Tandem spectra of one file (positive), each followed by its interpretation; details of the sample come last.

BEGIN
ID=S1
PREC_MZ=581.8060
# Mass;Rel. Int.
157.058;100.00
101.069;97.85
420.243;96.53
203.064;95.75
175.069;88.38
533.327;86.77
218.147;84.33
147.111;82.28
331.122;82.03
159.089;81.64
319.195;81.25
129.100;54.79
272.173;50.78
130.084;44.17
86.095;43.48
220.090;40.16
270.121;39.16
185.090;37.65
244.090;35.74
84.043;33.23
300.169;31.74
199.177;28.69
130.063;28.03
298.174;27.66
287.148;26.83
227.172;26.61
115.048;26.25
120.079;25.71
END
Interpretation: By mass alone: 101.069 C4H9N2O+, 86.095 C5H12N+. Possible markers: 86.095 (leucine or isoleucine immonium). No formula scored well. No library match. It comes off at 3.4 min.

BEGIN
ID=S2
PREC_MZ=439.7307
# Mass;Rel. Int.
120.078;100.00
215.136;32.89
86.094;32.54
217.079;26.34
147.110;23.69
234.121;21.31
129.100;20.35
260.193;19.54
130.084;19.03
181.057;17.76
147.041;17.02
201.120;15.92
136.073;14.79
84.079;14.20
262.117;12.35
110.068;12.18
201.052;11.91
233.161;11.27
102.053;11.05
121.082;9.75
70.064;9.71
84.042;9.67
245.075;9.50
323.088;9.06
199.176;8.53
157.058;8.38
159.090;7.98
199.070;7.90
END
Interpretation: By mass alone: 147.110 C6H15N2O2+, 102.053 C4H8NO2+, 86.094 C5H12N+, 84.079 C5H10N+, 70.064 C4H8N+. Possible markers: 86.094 (leucine or isoleucine immonium). No formula scored well. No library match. It comes off at 3.3 min.

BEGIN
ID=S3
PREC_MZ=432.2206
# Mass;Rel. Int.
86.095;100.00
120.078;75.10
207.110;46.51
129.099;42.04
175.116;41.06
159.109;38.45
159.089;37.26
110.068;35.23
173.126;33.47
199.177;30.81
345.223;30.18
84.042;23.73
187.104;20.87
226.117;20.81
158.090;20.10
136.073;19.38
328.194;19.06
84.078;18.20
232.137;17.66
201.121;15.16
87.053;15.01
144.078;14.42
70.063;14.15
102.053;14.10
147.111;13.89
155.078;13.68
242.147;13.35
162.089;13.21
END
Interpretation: By mass alone: 102.053 C4H8NO2+, 87.053 C3H7N2O+, 86.095 C5H12N+, 84.078 C5H10N+, 70.063 C4H8N+. Possible markers: 86.095 (leucine or isoleucine immonium), 84.078 (lysine or pipecolate immonium). No formula scored well. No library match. It comes off at 3.3 min.

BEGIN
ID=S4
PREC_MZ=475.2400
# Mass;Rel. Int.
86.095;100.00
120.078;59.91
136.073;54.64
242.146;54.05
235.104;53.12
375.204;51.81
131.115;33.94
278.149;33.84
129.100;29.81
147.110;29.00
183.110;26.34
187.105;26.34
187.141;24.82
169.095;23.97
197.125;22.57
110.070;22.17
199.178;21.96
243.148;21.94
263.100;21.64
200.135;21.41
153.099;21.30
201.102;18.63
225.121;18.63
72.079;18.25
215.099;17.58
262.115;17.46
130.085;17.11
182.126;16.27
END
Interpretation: Best ion formula, uncertain: C20H35N4O9+. The call may need more than this one scan. It comes off at 3.3 min.
Peaks: 72.079 C4H10N+; 86.095 C5H12N+; 110.070 C5H8N3+; 130.085 C6H12NO2+; 131.115 C6H15N2O+; 169.095 C8H13N2O2+; 182.126 C9H16N3O+; 183.110 C9H15N2O2+; 187.105 C8H15N2O3+; 187.141 C9H19N2O2+; 199.178 C11H23N2O+; 201.102 C12H13N2O+; 225.121 C11H17N2O3+; 242.146 C11H20N3O3+

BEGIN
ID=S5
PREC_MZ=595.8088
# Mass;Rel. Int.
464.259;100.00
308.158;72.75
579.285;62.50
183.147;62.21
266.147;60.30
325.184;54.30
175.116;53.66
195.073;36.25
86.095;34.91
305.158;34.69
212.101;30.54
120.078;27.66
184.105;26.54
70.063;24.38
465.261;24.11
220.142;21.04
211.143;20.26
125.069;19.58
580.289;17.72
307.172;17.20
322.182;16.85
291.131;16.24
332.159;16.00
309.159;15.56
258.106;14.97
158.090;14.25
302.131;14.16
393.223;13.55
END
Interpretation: By mass alone: 86.095 C5H12N+, 70.063 C4H8N+. Possible markers: 86.095 (leucine or isoleucine immonium), 70.063 (proline immonium). No formula scored well. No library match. It comes off at 3.4 min.

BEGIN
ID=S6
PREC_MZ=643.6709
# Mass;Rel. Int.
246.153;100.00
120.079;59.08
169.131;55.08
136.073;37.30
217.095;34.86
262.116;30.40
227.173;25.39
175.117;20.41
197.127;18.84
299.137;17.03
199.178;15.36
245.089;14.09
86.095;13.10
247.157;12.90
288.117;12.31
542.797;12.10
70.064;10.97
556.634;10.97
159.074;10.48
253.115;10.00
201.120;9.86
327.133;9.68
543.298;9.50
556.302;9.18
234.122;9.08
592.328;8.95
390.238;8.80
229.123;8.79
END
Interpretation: By mass alone: 86.095 C5H12N+, 70.064 C4H8N+. No formula scored well. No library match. It comes off at 3.4 min.

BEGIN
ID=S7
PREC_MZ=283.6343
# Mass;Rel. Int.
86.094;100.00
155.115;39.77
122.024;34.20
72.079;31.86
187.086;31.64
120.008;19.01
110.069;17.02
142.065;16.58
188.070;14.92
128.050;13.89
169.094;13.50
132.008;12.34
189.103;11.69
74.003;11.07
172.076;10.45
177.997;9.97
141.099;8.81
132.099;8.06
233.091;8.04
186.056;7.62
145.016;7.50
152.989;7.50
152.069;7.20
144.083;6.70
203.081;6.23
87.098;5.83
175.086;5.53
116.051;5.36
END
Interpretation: By mass alone: 72.079 C4H10N+. No formula scored well. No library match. It comes off at 3.3 min.

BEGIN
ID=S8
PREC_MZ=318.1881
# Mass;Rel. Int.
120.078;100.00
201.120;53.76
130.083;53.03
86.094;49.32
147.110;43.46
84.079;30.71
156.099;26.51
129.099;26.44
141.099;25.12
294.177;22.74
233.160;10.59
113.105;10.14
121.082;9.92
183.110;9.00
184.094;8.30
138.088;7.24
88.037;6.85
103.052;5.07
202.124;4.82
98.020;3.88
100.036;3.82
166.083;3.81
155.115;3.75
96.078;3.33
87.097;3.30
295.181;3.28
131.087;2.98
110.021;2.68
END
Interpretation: Best ion formula, uncertain: C15H28NO6+. The call may need more than this one scan. It comes off at 3.3 min.
Peaks: 103.052 C8H7+; 156.099 C8H14NO2+; 184.094 C9H14NO3+

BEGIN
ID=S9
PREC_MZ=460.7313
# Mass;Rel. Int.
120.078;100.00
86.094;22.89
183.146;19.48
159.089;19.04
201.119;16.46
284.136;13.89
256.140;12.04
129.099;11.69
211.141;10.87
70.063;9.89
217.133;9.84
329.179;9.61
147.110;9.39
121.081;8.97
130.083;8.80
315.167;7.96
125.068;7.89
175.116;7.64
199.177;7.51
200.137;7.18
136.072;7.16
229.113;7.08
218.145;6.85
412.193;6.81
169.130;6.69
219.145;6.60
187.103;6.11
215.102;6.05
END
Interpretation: By mass alone: 147.110 C6H15N2O2+, 86.094 C5H12N+, 70.063 C4H8N+. Possible markers: 86.094 (leucine or isoleucine immonium). No formula scored well. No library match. It comes off at 3.3 min.

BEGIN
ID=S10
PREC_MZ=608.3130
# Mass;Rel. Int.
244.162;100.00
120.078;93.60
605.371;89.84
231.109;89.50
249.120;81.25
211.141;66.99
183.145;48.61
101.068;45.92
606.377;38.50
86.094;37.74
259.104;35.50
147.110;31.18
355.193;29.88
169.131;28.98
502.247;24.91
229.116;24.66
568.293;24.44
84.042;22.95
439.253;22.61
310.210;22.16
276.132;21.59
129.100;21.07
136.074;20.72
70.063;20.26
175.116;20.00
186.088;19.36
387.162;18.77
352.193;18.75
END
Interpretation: By mass alone: 147.110 C6H15N2O2+, 101.068 C4H9N2O+, 86.094 C5H12N+, 70.063 C4H8N+. Possible markers: 86.094 (leucine or isoleucine immonium), 70.063 (proline immonium). No formula scored well. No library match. It comes off at 3.3 min.

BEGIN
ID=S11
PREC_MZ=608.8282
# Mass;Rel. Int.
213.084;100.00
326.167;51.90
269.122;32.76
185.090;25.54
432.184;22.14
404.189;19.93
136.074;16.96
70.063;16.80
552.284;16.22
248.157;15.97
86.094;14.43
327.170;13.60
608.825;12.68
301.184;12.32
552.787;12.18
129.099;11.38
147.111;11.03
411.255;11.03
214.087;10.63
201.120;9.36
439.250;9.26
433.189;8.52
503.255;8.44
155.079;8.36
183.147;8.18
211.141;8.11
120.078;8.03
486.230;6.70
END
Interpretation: By mass alone: 86.094 C5H12N+, 70.063 C4H8N+. Possible markers: 70.063 (proline immonium). No formula scored well. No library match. It comes off at 3.3 min.

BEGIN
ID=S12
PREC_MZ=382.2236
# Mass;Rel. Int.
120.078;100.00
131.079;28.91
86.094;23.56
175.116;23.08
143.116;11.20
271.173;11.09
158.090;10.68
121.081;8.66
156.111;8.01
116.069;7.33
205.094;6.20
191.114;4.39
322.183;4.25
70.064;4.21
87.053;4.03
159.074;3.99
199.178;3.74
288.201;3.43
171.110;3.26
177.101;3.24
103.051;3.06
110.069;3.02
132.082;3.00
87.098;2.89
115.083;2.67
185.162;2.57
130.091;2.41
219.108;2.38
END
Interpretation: By mass alone: 131.079 C5H11N2O2+, 116.069 C5H10NO2+, 86.094 C5H12N+. Possible markers: 86.094 (leucine or isoleucine immonium). No formula scored well. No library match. It comes off at 3.4 min.

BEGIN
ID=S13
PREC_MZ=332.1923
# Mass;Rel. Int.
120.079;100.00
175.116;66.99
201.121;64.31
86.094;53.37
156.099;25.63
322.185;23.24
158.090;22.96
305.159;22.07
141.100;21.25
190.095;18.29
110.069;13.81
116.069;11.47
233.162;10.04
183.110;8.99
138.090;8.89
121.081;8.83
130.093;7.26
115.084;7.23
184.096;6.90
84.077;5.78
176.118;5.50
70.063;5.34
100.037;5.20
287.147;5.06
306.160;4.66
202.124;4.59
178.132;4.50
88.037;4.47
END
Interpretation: By mass alone: 116.069 C5H10NO2+, 115.084 C5H11N2O+, 86.094 C5H12N+, 70.063 C4H8N+. Possible markers: 86.094 (leucine or isoleucine immonium). No formula scored well. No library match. It comes off at 3.4 min.

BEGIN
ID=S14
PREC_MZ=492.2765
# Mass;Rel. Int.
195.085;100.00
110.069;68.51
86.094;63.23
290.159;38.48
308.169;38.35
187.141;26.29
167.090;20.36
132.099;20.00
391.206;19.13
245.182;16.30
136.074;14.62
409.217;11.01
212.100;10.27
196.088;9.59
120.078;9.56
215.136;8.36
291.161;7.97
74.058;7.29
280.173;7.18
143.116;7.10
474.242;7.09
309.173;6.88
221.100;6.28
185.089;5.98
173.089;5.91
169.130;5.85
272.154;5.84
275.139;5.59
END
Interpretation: Best ion formula, uncertain: C22H39N5NaO6+. The call may need more than this one scan. It comes off at 3.4 min.
Peaks: 86.094 C5H12N+; 143.116 C7H15N2O+; 245.182 C12H25N2O3+

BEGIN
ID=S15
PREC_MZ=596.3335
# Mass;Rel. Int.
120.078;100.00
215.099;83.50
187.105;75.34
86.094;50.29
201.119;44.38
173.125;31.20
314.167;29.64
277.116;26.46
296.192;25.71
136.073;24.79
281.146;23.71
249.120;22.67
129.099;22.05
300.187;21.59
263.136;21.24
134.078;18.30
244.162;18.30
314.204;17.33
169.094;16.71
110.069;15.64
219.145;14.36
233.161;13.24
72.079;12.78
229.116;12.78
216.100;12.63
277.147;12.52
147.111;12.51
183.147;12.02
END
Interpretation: By mass alone: 86.094 C5H12N+, 72.079 C4H10N+. Possible markers: 86.094 (leucine or isoleucine immonium). No formula scored well. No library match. It comes off at 3.4 min.

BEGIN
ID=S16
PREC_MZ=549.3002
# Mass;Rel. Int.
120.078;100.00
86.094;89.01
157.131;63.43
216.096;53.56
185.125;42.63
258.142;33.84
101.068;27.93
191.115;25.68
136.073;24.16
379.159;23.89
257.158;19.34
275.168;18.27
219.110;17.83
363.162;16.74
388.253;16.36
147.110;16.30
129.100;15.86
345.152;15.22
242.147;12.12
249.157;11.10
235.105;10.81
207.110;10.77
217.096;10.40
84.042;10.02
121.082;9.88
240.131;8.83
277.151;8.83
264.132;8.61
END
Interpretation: By mass alone: 147.110 C6H15N2O2+, 101.068 C4H9N2O+, 86.094 C5H12N+. Possible markers: 86.094 (leucine or isoleucine immonium). No formula scored well. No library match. It comes off at 3.4 min.

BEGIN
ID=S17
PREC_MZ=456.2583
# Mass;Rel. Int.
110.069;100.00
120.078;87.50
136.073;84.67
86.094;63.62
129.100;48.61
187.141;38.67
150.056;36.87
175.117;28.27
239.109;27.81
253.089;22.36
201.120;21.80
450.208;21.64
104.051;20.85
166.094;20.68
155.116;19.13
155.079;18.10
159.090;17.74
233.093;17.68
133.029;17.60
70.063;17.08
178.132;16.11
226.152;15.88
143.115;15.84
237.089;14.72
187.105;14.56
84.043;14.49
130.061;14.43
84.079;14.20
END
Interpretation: By mass alone: 86.094 C5H12N+, 84.079 C5H10N+, 70.063 C4H8N+. Possible markers: 86.094 (leucine or isoleucine immonium), 70.063 (proline immonium). No formula scored well. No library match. It comes off at 3.4 min.

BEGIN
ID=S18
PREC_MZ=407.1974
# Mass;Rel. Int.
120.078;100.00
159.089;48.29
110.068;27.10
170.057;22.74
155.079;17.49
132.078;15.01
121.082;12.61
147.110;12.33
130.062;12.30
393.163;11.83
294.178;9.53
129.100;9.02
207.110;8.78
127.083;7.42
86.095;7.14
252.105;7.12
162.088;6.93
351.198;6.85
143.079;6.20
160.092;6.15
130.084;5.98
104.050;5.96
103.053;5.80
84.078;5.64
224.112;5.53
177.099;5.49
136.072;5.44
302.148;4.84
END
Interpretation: By mass alone: 147.110 C6H15N2O2+, 86.095 C5H12N+. No formula scored well. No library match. It comes off at 3.4 min.

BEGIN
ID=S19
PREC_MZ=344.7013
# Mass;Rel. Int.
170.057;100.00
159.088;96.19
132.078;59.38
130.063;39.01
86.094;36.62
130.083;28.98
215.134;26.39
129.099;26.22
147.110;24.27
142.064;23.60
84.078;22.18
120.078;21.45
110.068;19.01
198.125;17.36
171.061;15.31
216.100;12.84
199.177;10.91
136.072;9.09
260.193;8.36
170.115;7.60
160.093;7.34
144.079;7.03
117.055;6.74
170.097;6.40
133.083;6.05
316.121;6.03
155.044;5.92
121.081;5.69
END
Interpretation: By mass alone: 86.094 C5H12N+. Possible markers: 86.094 (leucine or isoleucine immonium). No formula scored well. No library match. It comes off at 3.3 min.

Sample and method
Organism or sample type: Mus musculus
Acquired on: maXis
Material: feces
Health: unhealthy (Salmonella infected)
Sex: female
Time: day 15
Treatment: Salmonella infection
Method: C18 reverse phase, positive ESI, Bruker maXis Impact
Extract: 50% methanol
Title: SEED - Mouse Fecal Samples
